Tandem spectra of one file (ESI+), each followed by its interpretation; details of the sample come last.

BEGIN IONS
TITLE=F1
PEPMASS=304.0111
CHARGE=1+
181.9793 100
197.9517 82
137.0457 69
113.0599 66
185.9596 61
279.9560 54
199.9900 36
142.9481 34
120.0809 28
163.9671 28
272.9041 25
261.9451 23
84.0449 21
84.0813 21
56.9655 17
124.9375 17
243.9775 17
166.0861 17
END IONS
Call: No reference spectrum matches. No confident formula. Fragments with one fitting formula: 120.0809 C8H10N+, 84.0813 C5H10N+, 84.0449 C4H6NO+. Often a marker: 120.0809 (phenylalanine immonium), 84.0813 (lysine or pipecolate immonium), 84.0449 (glutamate or glutamine fragment); isomers are possible. Elutes at 0.4 min.

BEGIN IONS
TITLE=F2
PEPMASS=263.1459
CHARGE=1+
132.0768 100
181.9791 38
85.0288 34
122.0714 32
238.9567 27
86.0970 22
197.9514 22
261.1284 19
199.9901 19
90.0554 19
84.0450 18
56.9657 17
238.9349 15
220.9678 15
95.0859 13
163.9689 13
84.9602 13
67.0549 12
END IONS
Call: Ion formula probably C8H19N6O4+. Another ion of the same compound would help confirm this. Estimated probability 0.58. Elutes at 1.1 min.
Assigned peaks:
132.0768 C4H10N3O2+
122.0714 C6H8N3+
90.0554 C3H8NO2+
86.0970 C5H12N+
85.0288 C4H5O2+
84.0450 C4H6NO+

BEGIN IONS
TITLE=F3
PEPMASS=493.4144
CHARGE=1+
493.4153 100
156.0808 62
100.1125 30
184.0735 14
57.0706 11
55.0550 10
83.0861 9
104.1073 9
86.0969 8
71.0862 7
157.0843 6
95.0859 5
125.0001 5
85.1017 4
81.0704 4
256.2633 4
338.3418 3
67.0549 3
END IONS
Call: Ion C33H53N2O+, likely [M]+ of C33H53N2O; structure open. Estimated probability 0.83. Elutes at 3.0 min.
Assigned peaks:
493.4153 C33H53N2O+ precursor
338.3418 C22H44NO+
256.2633 C16H34NO+
156.0808 C11H10N+
104.1073 C5H14NO+
100.1125 C6H14N+
95.0859 C7H11+
86.0969 C5H12N+
85.1017 C6H13+
83.0861 C6H11+
81.0704 C6H9+
71.0862 C5H11+
67.0549 C5H7+
57.0706 C4H9+
55.0550 C4H7+

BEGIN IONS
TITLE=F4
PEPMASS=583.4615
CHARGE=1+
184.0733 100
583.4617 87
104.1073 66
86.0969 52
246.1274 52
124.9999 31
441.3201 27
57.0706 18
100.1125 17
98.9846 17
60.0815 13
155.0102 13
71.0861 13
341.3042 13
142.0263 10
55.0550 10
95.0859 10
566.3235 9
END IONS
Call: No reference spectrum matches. No confident formula. Fragments with one fitting formula: 104.1073 C5H14NO+, 100.1125 C6H14N+, 95.0859 C7H11+, 86.0969 C5H12N+, 71.0861 C5H11+, 60.0815 C3H10N+, 57.0706 C4H9+, 55.0550 C4H7+. Often a marker: 104.1073 (choline); isomers are possible. Elutes at 3.1 min.

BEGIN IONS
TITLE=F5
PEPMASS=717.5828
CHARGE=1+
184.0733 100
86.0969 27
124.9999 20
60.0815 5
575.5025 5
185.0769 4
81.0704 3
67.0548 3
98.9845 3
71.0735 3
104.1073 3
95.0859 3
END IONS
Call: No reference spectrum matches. No confident formula. Fragments with one fitting formula: 86.0969 C5H12N+, 60.0815 C3H10N+. Elutes at 3.7 min.

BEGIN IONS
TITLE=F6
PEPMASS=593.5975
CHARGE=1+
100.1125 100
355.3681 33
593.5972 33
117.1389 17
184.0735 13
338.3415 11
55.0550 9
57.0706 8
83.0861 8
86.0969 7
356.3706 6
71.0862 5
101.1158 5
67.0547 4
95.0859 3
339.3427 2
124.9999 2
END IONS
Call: Tentatively N-[6-(hexadecanoylamino)hexyl]hexadecanamide, CCCCCCCCCCCCCCCC(=O)NCCCCCCNC(=O)CCCCCCCCCCCCCCC or a related isomer (C38H76N2O2, [M+H]+). Estimated probability 0.53. Elutes at 4.1 min.
Candidates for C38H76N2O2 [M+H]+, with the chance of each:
N-[6-(hexadecanoylamino)hexyl]hexadecanamide, CCCCCCCCCCCCCCCC(=O)NCCCCCCNC(=O)CCCCCCCCCCCCCCC 0.53
N-[5-(hexadecanoylamino)-3-methylpentyl]hexadecanamide, CCCCCCCCCCCCCCCC(=O)NCCC(C)CCNC(=O)CCCCCCCCCCCCCCC 0.03
none of these 0.44
Assigned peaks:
593.5972 C38H77N2O2+ precursor
355.3681 C22H47N2O+
338.3415 C22H44NO+
117.1389 C6H17N2+
100.1125 C6H14N+
86.0969 C5H12N+
83.0861 C6H11+
71.0862 C5H11+
57.0706 C4H9+
55.0550 C4H7+

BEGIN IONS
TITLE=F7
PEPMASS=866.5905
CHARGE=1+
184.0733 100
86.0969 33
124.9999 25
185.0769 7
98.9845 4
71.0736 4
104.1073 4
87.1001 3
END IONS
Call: Tentatively the lipid PC 40:6;O2 (C48H84NO10P, [M+H]+). Estimated probability 0.70. Elutes at 4.5 min.
Assigned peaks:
184.0733 C5H15NO4P+
124.9999 C2H6O4P+
86.0969 C5H12N+

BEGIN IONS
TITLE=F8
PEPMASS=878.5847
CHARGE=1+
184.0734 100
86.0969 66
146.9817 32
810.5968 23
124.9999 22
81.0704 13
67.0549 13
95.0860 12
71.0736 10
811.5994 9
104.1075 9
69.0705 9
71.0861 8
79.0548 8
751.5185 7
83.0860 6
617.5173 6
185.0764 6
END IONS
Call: Ion formula probably C47H86NNaO10P+. Another ion of the same compound would help confirm this. Estimated probability 0.61. Elutes at 5.6 min.
Assigned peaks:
146.9817 C2H5NaO4P+
104.1075 C5H14NO+
95.0860 C7H11+
86.0969 C5H12N+
83.0860 C6H11+
81.0704 C6H9+
79.0548 C6H7+
71.0861 C5H11+
69.0705 C5H9+
67.0549 C5H7+

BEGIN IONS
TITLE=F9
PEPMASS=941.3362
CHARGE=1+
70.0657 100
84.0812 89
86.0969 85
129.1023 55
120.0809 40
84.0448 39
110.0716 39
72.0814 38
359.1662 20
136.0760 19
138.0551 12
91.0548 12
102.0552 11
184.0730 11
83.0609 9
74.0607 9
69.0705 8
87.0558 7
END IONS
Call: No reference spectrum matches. No confident formula. Fragments with one fitting formula: 120.0809 C8H10N+, 110.0716 C5H8N3+, 102.0552 C4H8NO2+, 91.0548 C7H7+, 87.0558 C3H7N2O+, 86.0969 C5H12N+, 84.0812 C5H10N+, 84.0448 C4H6NO+, 83.0609 C4H7N2+, 74.0607 C3H8NO+, 72.0814 C4H10N+, 70.0657 C4H8N+, 69.0705 C5H9+. Often a marker: 120.0809 (phenylalanine immonium), 110.0716 (histidine immonium), 84.0812 (lysine or pipecolate immonium); isomers are possible. Elutes at 5.9 min.

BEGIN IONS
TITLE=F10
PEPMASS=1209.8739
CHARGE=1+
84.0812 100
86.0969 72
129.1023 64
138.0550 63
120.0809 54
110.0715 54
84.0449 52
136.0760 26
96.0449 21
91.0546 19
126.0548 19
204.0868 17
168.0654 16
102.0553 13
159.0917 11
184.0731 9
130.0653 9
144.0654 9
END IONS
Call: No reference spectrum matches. No confident formula. Fragments with one fitting formula: 159.0917 C10H11N2+, 144.0654 C6H10NO3+, 130.0653 C9H8N+, 120.0809 C8H10N+, 110.0715 C5H8N3+, 102.0553 C4H8NO2+, 96.0449 C5H6NO+, 91.0546 C7H7+, 86.0969 C5H12N+, 84.0812 C5H10N+, 84.0449 C4H6NO+. Often a marker: 120.0809 (phenylalanine immonium), 110.0715 (histidine immonium), 91.0546 (benzyl or tropylium); isomers are possible. Elutes at 5.9 min.

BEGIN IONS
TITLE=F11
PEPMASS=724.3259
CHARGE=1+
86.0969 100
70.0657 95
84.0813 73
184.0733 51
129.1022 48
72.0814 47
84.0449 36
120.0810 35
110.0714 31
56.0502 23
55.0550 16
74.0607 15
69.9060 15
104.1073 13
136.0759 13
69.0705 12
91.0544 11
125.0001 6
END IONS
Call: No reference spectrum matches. No confident formula. Fragments with one fitting formula: 120.0810 C8H10N+, 110.0714 C5H8N3+, 104.1073 C5H14NO+, 91.0544 C7H7+, 86.0969 C5H12N+, 84.0813 C5H10N+, 84.0449 C4H6NO+, 74.0607 C3H8NO+, 72.0814 C4H10N+, 70.0657 C4H8N+, 69.0705 C5H9+, 56.0502 C3H6N+, 55.0550 C4H7+. Often a marker: 120.0810 (phenylalanine immonium), 110.0714 (histidine immonium), 84.0813 (lysine or pipecolate immonium); isomers are possible. Elutes at 5.9 min.

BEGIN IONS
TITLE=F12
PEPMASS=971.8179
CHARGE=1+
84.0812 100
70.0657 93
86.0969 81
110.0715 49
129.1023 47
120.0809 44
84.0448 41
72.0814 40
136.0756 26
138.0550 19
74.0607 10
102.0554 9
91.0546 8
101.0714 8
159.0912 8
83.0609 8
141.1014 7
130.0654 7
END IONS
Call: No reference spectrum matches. No confident formula. Fragments with one fitting formula: 130.0654 C9H8N+, 120.0809 C8H10N+, 110.0715 C5H8N3+, 102.0554 C4H8NO2+, 101.0714 C4H9N2O+, 91.0546 C7H7+, 86.0969 C5H12N+, 84.0812 C5H10N+, 84.0448 C4H6NO+, 83.0609 C4H7N2+, 74.0607 C3H8NO+, 72.0814 C4H10N+, 70.0657 C4H8N+. Often a marker: 120.0809 (phenylalanine immonium), 110.0715 (histidine immonium), 84.0812 (lysine or pipecolate immonium); isomers are possible. Elutes at 6.0 min.

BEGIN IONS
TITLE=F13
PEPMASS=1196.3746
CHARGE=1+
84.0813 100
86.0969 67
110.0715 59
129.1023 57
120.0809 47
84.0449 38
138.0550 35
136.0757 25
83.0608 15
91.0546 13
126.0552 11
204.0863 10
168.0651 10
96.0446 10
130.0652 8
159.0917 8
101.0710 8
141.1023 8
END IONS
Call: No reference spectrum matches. No confident formula. Fragments with one fitting formula: 159.0917 C10H11N2+, 130.0652 C9H8N+, 120.0809 C8H10N+, 110.0715 C5H8N3+, 101.0710 C4H9N2O+, 91.0546 C7H7+, 86.0969 C5H12N+, 84.0813 C5H10N+, 84.0449 C4H6NO+, 83.0608 C4H7N2+. Often a marker: 120.0809 (phenylalanine immonium), 110.0715 (histidine immonium), 86.0969 (leucine or isoleucine immonium); isomers are possible. Elutes at 6.0 min.

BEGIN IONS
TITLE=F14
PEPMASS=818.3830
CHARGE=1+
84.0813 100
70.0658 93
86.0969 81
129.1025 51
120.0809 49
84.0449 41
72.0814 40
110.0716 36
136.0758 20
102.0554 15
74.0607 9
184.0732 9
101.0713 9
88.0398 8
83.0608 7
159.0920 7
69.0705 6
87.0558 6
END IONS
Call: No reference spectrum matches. No confident formula. Fragments with one fitting formula: 159.0920 C10H11N2+, 120.0809 C8H10N+, 110.0716 C5H8N3+, 102.0554 C4H8NO2+, 101.0713 C4H9N2O+, 88.0398 C3H6NO2+, 87.0558 C3H7N2O+, 86.0969 C5H12N+, 84.0813 C5H10N+, 84.0449 C4H6NO+, 83.0608 C4H7N2+, 74.0607 C3H8NO+, 72.0814 C4H10N+, 70.0658 C4H8N+, 69.0705 C5H9+. Often a marker: 120.0809 (phenylalanine immonium), 110.0716 (histidine immonium), 84.0813 (lysine or pipecolate immonium); isomers are possible. Elutes at 6.0 min.

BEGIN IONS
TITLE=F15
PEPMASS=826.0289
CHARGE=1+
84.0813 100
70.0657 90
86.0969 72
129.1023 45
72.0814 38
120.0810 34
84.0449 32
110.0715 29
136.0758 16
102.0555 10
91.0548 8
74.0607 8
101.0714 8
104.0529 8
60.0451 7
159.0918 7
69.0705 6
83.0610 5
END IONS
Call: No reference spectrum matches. No confident formula. Fragments with one fitting formula: 159.0918 C10H11N2+, 120.0810 C8H10N+, 110.0715 C5H8N3+, 102.0555 C4H8NO2+, 101.0714 C4H9N2O+, 91.0548 C7H7+, 86.0969 C5H12N+, 84.0813 C5H10N+, 84.0449 C4H6NO+, 83.0610 C4H7N2+, 74.0607 C3H8NO+, 72.0814 C4H10N+, 70.0657 C4H8N+, 69.0705 C5H9+, 60.0451 C2H6NO+. Often a marker: 120.0810 (phenylalanine immonium), 110.0715 (histidine immonium), 84.0813 (lysine or pipecolate immonium); isomers are possible. Elutes at 6.0 min.

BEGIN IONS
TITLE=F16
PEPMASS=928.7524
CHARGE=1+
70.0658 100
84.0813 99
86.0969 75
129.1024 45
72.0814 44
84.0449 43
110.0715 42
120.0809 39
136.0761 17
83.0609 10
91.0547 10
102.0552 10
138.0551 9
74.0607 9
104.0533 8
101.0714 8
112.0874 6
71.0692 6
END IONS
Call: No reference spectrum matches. No confident formula. Fragments with one fitting formula: 120.0809 C8H10N+, 110.0715 C5H8N3+, 102.0552 C4H8NO2+, 101.0714 C4H9N2O+, 91.0547 C7H7+, 86.0969 C5H12N+, 84.0813 C5H10N+, 84.0449 C4H6NO+, 83.0609 C4H7N2+, 74.0607 C3H8NO+, 72.0814 C4H10N+, 70.0658 C4H8N+. Often a marker: 120.0809 (phenylalanine immonium), 110.0715 (histidine immonium), 86.0969 (leucine or isoleucine immonium); isomers are possible. Elutes at 6.1 min.

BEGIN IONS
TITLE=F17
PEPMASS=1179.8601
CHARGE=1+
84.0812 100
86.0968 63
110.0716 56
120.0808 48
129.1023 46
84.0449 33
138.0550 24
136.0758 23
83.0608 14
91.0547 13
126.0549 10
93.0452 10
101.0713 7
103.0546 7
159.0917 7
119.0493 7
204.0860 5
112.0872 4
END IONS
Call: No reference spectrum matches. No confident formula. Fragments with one fitting formula: 159.0917 C10H11N2+, 120.0808 C8H10N+, 110.0716 C5H8N3+, 103.0546 C8H7+, 101.0713 C4H9N2O+, 93.0452 C5H5N2+, 91.0547 C7H7+, 86.0968 C5H12N+, 84.0812 C5H10N+, 84.0449 C4H6NO+, 83.0608 C4H7N2+. Often a marker: 120.0808 (phenylalanine immonium), 110.0716 (histidine immonium), 86.0968 (leucine or isoleucine immonium); isomers are possible. Elutes at 6.1 min.

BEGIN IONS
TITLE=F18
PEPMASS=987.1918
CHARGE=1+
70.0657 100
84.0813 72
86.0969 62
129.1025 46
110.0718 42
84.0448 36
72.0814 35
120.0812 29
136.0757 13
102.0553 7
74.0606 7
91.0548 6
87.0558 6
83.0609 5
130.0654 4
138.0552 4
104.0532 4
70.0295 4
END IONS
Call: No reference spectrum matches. No confident formula. Fragments with one fitting formula: 120.0812 C8H10N+, 102.0553 C4H8NO2+, 91.0548 C7H7+, 87.0558 C3H7N2O+, 86.0969 C5H12N+, 84.0813 C5H10N+, 84.0448 C4H6NO+, 74.0606 C3H8NO+, 72.0814 C4H10N+, 70.0657 C4H8N+. Often a marker: 120.0812 (phenylalanine immonium), 86.0969 (leucine or isoleucine immonium), 84.0813 (lysine or pipecolate immonium); isomers are possible. Elutes at 6.2 min.

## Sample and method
Source: Mus musculus
MS platform: Q Exactive
Material: heart slices
Latitude and longitude as deposited: 35.19 N, 97.44 W
Extract: methanol-water (1:1)
Method: C8 column, positive mode, Q Exactive
Data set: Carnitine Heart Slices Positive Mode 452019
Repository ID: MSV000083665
